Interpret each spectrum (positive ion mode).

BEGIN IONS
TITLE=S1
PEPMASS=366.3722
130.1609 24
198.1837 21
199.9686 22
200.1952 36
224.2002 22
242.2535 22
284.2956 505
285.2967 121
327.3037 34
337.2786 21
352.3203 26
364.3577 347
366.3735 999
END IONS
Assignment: Tentatively N-cyclohexyloctadecanamide, CCCCCCCCCCCCCCCCCC(=O)NC1CCCCC1 or a related isomer (C24H47NO, [M+H]+). Likely class: Fatty Acyls. Estimated probability 0.55. It comes off at 12.1 min.
Candidates for C24H47NO [M+H]+, with the chance of each: N-cyclohexyloctadecanamide, CCCCCCCCCCCCCCCCCC(=O)NC1CCCCC1: 0.55; none of these: 0.45
Fragment ions: 366.3735 = precursor; 284.2956 = C18H38NO+ (loss of C6H10); 224.2002 = C14H26NO+; 198.1837 = C12H24NO+; 130.1609 = C8H20N+

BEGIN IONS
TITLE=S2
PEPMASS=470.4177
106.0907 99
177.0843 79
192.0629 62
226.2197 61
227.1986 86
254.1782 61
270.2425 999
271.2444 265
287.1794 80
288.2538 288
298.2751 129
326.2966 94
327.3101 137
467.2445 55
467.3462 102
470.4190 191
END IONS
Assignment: Tentatively 2-[dodecanoyl(2-hydroxyethyl)amino]ethyl dodecanoate, CCCCCCCCCCCC(=O)OCCN(CCO)C(=O)CCCCCCCCCCC or a related isomer (C28H55NO4, [M+H]+). Likely class: Fatty Acyls. Estimated probability 0.63. It comes off at 11.8 min.
Candidates for C28H55NO4 [M+H]+, with the chance of each: 2-[dodecanoyl(2-hydroxyethyl)amino]ethyl dodecanoate, CCCCCCCCCCCC(=O)OCCN(CCO)C(=O)CCCCCCCCCCC: 0.63; none of these: 0.37
Fragment ions: 470.4190 = precursor; 298.2751 = C18H36NO2+; 288.2538 = C16H34NO3+; 270.2425 = C16H32NO2+; 254.1782 = C14H24NO3+; 227.1986 = C14H27O2+

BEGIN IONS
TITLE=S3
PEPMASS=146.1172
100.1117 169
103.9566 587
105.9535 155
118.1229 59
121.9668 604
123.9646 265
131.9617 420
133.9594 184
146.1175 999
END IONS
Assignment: Likely inorganic or metal-containing ion. Estimated probability 0.80. It comes off at 12.0 min.

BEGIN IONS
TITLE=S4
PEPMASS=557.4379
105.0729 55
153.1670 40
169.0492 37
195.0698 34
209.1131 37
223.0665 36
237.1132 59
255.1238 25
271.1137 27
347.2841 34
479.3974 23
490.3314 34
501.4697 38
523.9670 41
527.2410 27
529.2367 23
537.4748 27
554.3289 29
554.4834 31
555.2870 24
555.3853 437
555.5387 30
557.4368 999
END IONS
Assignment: The ion is C30H62NaO7+. This ion alone may not settle the call. It comes off at 11.6 min.

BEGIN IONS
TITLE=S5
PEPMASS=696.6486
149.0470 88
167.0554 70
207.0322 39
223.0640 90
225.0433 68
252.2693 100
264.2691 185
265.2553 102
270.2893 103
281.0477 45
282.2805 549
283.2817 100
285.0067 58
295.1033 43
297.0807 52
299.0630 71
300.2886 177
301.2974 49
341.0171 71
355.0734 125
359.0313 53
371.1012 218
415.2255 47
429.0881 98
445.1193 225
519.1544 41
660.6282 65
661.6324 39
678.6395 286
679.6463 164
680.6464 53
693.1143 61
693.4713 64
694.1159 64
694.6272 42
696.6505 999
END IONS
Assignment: Likely the lipid Cer 43:1;O4 (C43H85NO5, [M+H]+). Estimated probability 0.74. It comes off at 11.8 min.
Fragment ions: 696.6505 = precursor; 678.6395 = C43H84NO4+ (loss of H2O); 660.6282 = C43H82NO3+ (loss of 2 H2O); 300.2886 = C18H38NO2+; 282.2805 = C18H36NO+; 265.2553 = C18H33O+; 264.2691 = C18H34N+; 252.2693 = C17H34N+

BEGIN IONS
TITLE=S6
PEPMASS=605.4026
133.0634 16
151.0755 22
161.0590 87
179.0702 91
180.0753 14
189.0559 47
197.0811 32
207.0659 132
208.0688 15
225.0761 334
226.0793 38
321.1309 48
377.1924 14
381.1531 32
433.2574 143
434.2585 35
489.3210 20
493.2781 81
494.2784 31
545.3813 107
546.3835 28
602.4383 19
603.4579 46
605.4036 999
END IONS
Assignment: Tentative composition C33H58NaO8+. Estimated probability 0.67. It comes off at 12.0 min.
Fragment ions: 605.4036 = precursor; 545.3813 = C31H54NaO6+ (loss of C2H4O2); 493.2781 = C25H42NaO8+; 489.3210 = C27H46NaO6+; 433.2574 = C23H38NaO6+; 381.1531 = C17H26NaO8+; 377.1924 = C19H30NaO6+; 207.0659 = C11H11O4+; 197.0811 = C10H13O4+; 189.0559 = C11H9O3+; 179.0702 = C10H11O3+; 151.0755 = C9H11O2+

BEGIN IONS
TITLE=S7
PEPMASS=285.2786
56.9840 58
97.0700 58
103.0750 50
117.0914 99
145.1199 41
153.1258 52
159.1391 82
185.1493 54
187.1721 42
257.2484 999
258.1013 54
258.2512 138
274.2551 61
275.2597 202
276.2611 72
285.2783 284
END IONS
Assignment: [M+H]+ of C18H36O2; probably ethyl hexadecanoate, CCCCCCCCCCCCCCCC(=O)OCC or a near isomer. Likely class: Fatty Acyls. Estimated probability 0.71. It comes off at 12.0 min.
Candidates for C18H36O2 [M+H]+, with the chance of each: ethyl hexadecanoate, CCCCCCCCCCCCCCCC(=O)OCC: 0.71; none of these: 0.29
Fragment ions: 285.2783 = precursor; 257.2484 = C16H33O2+ (loss of C2H4); 159.1391 = C9H19O2+; 153.1258 = C10H17O+; 117.0914 = C6H13O2+; 103.0750 = C5H11O2+

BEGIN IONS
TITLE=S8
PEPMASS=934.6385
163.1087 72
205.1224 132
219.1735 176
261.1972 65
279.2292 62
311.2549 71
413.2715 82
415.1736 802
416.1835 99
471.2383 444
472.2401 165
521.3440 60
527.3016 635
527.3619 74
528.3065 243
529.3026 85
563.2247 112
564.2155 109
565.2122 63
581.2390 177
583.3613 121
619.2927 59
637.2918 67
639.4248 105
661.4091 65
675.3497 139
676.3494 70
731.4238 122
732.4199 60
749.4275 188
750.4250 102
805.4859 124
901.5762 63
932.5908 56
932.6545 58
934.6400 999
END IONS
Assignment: Tentative composition C56H88NO10+. This ion alone may not settle the call. Estimated probability 0.76. It comes off at 11.9 min.
Fragment ions: 934.6400 = precursor; 805.4859 = C48H69O10+; 750.4250 = C43H60NO10+; 749.4275 = C44H61O10+; 661.4091 = C41H57O7+; 639.4248 = C39H59O7+; 583.3613 = C35H51O7+; 581.2390 = C32H37O10+; 529.3026 = C27H45O10+; 527.3619 = C29H51O8+; 527.3016 = C31H43O7+; 521.3440 = C30H49O7+; 471.2383 = C27H35O7+; 416.1835 = C26H26NO4+; 311.2549 = C19H35O3+; 279.2292 = C18H31O2+; 219.1735 = C15H23O+; 205.1224 = C13H17O2+

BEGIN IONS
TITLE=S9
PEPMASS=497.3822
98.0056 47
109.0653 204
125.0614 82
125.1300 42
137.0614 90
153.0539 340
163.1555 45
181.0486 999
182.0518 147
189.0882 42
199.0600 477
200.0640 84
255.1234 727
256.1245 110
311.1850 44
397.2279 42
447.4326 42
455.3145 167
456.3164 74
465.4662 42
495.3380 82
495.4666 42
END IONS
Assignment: Ion C29H53O6+, likely [M+H]+ of C29H52O6; structure open. Estimated probability 0.80. It comes off at 12.2 min.
Fragment ions: 311.1850 = C17H27O5+; 255.1234 = C13H19O5+; 199.0600 = C9H11O5+; 181.0486 = C9H9O4+; 153.0539 = C8H9O3+; 137.0614 = C8H9O2+; 125.0614 = C7H9O2+; 109.0653 = C7H9O+

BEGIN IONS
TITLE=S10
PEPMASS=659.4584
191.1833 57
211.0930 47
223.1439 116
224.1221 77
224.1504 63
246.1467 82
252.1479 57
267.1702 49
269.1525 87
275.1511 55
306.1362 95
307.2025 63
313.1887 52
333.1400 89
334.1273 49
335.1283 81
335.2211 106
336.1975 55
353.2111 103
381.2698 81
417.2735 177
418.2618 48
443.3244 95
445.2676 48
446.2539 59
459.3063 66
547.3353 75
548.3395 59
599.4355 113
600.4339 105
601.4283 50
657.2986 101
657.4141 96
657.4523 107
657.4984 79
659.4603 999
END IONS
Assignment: Tentative composition C36H64N2NaO7+. This spectrum alone may not be enough to confirm it. Estimated probability 0.69. It comes off at 11.6 min.
Fragment ions: 659.4603 = precursor; 599.4355 = C34H60N2NaO5+ (loss of C2H4O2); 547.3353 = C28H48N2NaO7+; 446.2539 = C23H37NNaO6+; 445.2676 = C23H38N2NaO5+; 418.2618 = C24H36NO5+; 381.2698 = C19H38N2NaO4+; 224.1504 = C9H22NO5+

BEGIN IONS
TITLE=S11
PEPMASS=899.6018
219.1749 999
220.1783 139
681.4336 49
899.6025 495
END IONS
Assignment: Tentative composition C56H83O9+. Estimated probability 0.67. It comes off at 11.9 min.
Candidates for C56H84O10 [M+H-H2O]+, with the chance of each: CC(C)(C)c1cc(CCC(=O)OCC(CO)(COC(=O)CCc2cc(C(C)(C)C)c(O)c(C(C)(C)C)c2)COC(=O)CCc2cc(C(C)(C)C)c(O)c(C(C)(C)C)c2)cc(C(C)(C)C)c1O: 0.32; none of these: 0.68
Fragment ions: 899.6025 = precursor; 681.4336 = C41H61O8+; 219.1749 = C15H23O+

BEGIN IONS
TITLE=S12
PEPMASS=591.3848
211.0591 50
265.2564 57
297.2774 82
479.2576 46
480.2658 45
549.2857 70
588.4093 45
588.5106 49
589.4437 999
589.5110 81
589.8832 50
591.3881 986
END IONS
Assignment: Tentative composition C32H56NaO8+. This scan alone may not settle the call. It comes off at 11.8 min.

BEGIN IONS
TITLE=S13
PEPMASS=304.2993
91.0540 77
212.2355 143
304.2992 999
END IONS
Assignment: Tentatively Benzododecinium, CCCCCCCCCCCC[N+](C)(C)Cc1ccccc1 or a related isomer (C21H38N, [M]+). Likely class: Benzene and substituted derivatives. Estimated probability 0.65. It comes off at 12.1 min.
Candidates for C21H38N [M]+, with the chance of each: Benzododecinium, CCCCCCCCCCCC[N+](C)(C)Cc1ccccc1: 0.65; none of these: 0.35
Fragment ions: 304.2992 = precursor; 212.2355 = C14H30N+ (loss of C7H8); 91.0540 = C7H7+

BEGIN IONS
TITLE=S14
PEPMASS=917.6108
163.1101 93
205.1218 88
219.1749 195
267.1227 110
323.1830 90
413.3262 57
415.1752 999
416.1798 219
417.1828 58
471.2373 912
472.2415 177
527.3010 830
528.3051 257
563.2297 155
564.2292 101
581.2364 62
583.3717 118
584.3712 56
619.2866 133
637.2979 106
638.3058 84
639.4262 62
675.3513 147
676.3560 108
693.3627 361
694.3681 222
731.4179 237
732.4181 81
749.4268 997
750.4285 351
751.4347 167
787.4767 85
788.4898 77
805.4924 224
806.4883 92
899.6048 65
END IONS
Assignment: Tentatively CC(C)(C)c1cc(CCC(=O)OCC(CO)(COC(=O)CCc2cc(C(C)(C)C)c(O)c(C(C)(C)C)c2)COC(=O)CCc2cc(C(C)(C)C)c(O)c(C(C)(C)C)c2)cc(C(C)(C)C)c1O (C56H84O10, [M+H]+). Estimated probability 0.66. It comes off at 11.9 min.
Candidates for C56H84O10 [M+H]+, with the chance of each: CC(C)(C)c1cc(CCC(=O)OCC(CO)(COC(=O)CCc2cc(C(C)(C)C)c(O)c(C(C)(C)C)c2)COC(=O)CCc2cc(C(C)(C)C)c(O)c(C(C)(C)C)c2)cc(C(C)(C)C)c1O: 0.66; none of these: 0.34
Fragment ions: 899.6048 = C56H83O9+ (loss of H2O); 805.4924 = C48H69O10+; 787.4767 = C48H67O9+; 749.4268 = C44H61O10+; 731.4179 = C44H59O9+; 693.3627 = C40H53O10+; 675.3513 = C40H51O9+; 639.4262 = C39H59O7+; 637.2979 = C36H45O10+; 619.2866 = C36H43O9+; 583.3717 = C39H51O4+; 581.2364 = C32H37O10+; 563.2297 = C32H35O9+; 527.3010 = C31H43O7+; 415.1752 = C23H27O7+; 413.3262 = C24H45O5+; 267.1227 = C14H19O5+; 219.1749 = C15H23O+; 205.1218 = C13H17O2+; 163.1101 = C11H15O+

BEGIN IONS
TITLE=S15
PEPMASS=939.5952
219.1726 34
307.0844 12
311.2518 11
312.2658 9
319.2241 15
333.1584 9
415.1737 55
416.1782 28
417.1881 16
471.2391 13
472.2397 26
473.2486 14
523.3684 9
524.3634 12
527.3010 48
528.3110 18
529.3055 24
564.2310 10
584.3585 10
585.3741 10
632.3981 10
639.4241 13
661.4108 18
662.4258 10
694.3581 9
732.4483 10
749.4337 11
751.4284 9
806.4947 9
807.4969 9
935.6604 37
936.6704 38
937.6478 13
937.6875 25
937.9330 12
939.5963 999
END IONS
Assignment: Tentatively CC(C)(C)c1cc(CCC(=O)OCC(CO)(COC(=O)CCc2cc(C(C)(C)C)c(O)c(C(C)(C)C)c2)COC(=O)CCc2cc(C(C)(C)C)c(O)c(C(C)(C)C)c2)cc(C(C)(C)C)c1O or a related isomer (C56H84O10, [M+Na]+). This scan alone may not settle the call. Estimated probability 0.50. It comes off at 11.9 min.
Candidates for C56H84O10 [M+Na]+, with the chance of each: CC(C)(C)c1cc(CCC(=O)OCC(CO)(COC(=O)CCc2cc(C(C)(C)C)c(O)c(C(C)(C)C)c2)COC(=O)CCc2cc(C(C)(C)C)c(O)c(C(C)(C)C)c2)cc(C(C)(C)C)c1O: 0.31; COCC(COC(=O)CCc1cc(C(C)C)c(O)c(C(C)(C)C)c1)(COC(=O)CCc1cc(C(C)(C)C)c(O)c(C(C)(C)C)c1)COC(=O)CCc1cc(C(C)(C)C)c(O)c(C(C)(C)C)c1: 0.05; none of these: 0.64
Fragment ions: 939.5963 = precursor; 523.3684 = C30H51O7+; 307.0844 = C15H15O7+

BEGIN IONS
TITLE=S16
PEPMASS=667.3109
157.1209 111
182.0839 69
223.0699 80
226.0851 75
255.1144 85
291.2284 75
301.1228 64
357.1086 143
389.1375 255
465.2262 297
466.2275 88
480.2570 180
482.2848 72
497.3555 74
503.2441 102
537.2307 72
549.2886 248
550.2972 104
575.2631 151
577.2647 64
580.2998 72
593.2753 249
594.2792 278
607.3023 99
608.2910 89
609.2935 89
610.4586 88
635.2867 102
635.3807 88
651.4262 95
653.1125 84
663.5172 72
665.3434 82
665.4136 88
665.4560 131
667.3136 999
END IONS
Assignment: Ion C38H43N4O7+, likely [M+H]+ of C38H42N4O7; structure open. This scan alone may not settle the call. Estimated probability 0.76. It comes off at 11.7 min.
Candidates for C38H42N4O7 [M+H]+, with the chance of each: COC(=O)CCC1=C(C)c2cc3[nH]c(cc4nc(cc5[nH]c(cc1n2)c(C)c5CCC(=O)OC)C(CCC(=O)OC)=C4C)c(C)c3C(C)=O: 0.16; C=Cc1c2[nH]c(c1C)C=C1N=C(C(=C(O)C(=O)OC)C3=NC(=CC4=NC(=C2)C(C)=C4CC)C(C)=C3C(=O)OC)C(CCC(=O)OCC)C1C: 0.04; CCC1=C(C)C2=NC1=CC1=C(C)C3=C(O)C(C)(C(=O)OC)C(=C4NC(=CC5=NC(=C2)C(CC(=O)OC)=C5C)C(C)C4CCC(=O)OC)C3=N1: 0.03; none of these: 0.77
Fragment ions: 667.3136 = precursor; 635.2867 = C37H39N4O6+ (loss of CH4O); 609.2935 = C37H41N2O6+ (loss of CH2N2O); 594.2792 = C37H40NO6+ (loss of CH3N3O); 593.2753 = C35H37N4O5+ (loss of C3H6O2); 575.2631 = C35H35N4O4+ (loss of C3H8O3); 480.2570 = C32H34NO3+; 301.1228 = C21H17O2+; 291.2284 = C14H31N2O4+; 226.0851 = C14H12NO2+

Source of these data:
Source: Cyanobacteria
MS platform: maXis
Preparation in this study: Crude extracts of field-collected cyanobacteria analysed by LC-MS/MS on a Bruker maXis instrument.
Method: maXis LC-MS/MS
Material: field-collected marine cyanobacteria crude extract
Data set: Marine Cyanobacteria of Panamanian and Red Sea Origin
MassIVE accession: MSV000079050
